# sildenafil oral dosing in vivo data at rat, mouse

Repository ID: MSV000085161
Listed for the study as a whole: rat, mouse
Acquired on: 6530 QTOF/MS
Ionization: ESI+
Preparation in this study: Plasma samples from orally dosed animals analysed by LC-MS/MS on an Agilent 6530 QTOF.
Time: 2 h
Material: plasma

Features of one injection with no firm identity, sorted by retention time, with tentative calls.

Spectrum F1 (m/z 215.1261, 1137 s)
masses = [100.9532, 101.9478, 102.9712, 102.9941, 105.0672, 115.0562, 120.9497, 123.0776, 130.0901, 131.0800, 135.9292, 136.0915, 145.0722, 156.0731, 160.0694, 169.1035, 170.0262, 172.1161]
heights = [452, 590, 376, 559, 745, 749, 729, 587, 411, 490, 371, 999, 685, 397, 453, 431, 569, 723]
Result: Unassigned.

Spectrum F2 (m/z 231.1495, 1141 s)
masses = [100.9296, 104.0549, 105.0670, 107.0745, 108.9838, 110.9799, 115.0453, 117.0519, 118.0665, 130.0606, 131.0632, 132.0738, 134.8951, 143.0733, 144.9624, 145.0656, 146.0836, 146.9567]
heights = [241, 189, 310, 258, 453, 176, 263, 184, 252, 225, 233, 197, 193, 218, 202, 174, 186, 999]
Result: Best ion formula, uncertain: C14H19N2O+. Much of the strong signal is not assigned to this ion.

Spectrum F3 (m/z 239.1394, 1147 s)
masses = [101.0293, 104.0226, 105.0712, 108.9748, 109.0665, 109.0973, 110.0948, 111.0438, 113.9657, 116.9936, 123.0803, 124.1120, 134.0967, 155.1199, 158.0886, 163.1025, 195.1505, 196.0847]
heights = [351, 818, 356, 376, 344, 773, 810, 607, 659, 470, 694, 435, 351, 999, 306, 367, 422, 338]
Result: Fragments with one fitting formula: 134.0967 C9H12N+, 124.1120 C8H14N+.

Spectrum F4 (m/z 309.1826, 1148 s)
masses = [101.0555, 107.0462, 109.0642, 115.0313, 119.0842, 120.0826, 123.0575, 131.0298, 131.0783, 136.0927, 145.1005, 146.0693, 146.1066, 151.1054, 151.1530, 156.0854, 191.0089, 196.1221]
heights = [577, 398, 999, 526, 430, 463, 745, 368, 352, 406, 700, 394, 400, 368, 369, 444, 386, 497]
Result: Fragments with one fitting formula: 145.1005 C11H13+.

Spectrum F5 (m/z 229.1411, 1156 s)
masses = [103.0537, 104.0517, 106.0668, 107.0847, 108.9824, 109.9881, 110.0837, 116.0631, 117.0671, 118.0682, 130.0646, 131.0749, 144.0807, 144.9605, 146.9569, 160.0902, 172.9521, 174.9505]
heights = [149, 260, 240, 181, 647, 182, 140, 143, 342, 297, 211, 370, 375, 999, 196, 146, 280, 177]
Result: No annotation.

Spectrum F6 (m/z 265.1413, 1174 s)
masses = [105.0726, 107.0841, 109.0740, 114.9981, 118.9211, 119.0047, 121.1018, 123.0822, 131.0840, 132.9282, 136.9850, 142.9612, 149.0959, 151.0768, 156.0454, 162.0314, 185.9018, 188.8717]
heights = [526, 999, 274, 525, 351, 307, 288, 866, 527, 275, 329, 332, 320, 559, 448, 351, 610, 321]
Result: Best ion formula, uncertain: C13H22NaO4+. Much of the strong signal is not assigned to this ion.

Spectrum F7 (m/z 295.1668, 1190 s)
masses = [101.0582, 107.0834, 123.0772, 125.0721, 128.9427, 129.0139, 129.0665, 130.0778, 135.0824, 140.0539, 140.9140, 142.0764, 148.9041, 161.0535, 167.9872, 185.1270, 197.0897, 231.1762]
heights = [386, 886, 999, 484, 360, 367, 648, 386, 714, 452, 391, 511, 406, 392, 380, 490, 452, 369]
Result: Fragments with one fitting formula: 125.0721 C6H9N2O+.

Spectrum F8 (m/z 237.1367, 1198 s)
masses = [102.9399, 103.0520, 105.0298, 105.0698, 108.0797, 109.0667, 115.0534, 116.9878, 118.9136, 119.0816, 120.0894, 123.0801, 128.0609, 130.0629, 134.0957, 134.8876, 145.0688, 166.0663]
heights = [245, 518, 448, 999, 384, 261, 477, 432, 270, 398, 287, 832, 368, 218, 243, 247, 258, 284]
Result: Fragments with one fitting formula: 119.0816 C4H11N2O2+, 105.0698 C8H9+.

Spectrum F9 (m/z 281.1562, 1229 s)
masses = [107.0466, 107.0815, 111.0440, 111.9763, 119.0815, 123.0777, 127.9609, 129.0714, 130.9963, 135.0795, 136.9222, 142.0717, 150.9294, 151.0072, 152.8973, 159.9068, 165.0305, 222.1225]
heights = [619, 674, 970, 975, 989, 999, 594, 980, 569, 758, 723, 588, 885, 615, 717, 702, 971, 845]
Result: No confident match or formula.

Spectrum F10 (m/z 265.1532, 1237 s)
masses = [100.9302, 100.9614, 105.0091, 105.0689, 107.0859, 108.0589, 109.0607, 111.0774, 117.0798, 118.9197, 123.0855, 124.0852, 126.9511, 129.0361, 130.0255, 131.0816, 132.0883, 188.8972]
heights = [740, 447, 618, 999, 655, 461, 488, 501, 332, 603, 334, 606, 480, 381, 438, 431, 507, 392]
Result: Fragments with one fitting formula: 131.0816 C5H11N2O2+, 107.0859 C8H11+.

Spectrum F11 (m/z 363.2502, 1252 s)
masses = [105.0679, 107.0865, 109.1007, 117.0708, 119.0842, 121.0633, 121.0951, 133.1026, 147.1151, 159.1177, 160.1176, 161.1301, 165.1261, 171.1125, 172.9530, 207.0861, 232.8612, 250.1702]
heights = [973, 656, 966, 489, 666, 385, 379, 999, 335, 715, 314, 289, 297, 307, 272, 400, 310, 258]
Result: Best ion formula, uncertain: C20H36NaO4+. A better scan would help confirm this.
Assigned peaks: 107.0865 C8H11+ | 109.1007 C8H13+ | 117.0708 C9H9+ | 121.0633 C6H10NaO+ | 159.1177 C12H15+ | 165.1261 C9H18NaO+ (loss of C11H18O3)

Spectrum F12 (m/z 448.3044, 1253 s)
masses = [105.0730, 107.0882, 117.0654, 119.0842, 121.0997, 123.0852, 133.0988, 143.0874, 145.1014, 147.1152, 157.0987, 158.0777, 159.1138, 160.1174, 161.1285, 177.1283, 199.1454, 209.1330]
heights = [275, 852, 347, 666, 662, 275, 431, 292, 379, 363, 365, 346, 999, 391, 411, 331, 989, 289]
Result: Best ion formula, uncertain: C26H42NO5+. A better scan would help confirm this. Much of the strong signal is not assigned to this ion.

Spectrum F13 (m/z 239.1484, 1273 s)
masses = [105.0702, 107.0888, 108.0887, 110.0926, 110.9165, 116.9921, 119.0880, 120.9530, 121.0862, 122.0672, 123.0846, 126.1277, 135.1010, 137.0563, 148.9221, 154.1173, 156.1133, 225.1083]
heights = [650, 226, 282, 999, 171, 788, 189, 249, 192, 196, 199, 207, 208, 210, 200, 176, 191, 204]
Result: Fragments with one fitting formula: 135.1010 C6H15O3+, 126.1277 C8H16N+, 121.0862 C5H13O3+, 105.0702 C8H9+.

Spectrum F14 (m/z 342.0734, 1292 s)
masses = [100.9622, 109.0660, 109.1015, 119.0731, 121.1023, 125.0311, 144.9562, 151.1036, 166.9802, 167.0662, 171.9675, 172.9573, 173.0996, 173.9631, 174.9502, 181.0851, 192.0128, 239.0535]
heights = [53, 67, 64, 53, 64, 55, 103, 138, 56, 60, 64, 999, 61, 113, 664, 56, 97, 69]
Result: Fragments with one fitting formula: 121.1023 C9H13+, 109.1015 C8H13+.

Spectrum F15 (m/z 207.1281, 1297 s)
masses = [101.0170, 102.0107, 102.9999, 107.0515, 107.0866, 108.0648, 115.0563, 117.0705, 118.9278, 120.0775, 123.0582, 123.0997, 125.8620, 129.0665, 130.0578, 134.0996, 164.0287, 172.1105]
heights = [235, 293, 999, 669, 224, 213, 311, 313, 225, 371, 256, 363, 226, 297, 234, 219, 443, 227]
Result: No confident match or formula.
